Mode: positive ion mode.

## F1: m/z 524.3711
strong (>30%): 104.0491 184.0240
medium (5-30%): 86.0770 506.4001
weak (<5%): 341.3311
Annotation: Composition C26H55NO7P+; not identified further. This scan alone may not settle the call. Retention time: 1978 s.

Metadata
Organism: Homo sapiens
Acquired on: Orbitrap Eclipse
Material: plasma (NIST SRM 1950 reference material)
Method: MS/MS in quadrupole linear ion trap
Dataset: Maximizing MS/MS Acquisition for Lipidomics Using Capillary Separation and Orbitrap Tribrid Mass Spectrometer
Keywords: lipidomics, nanoLC, tribrid instrument
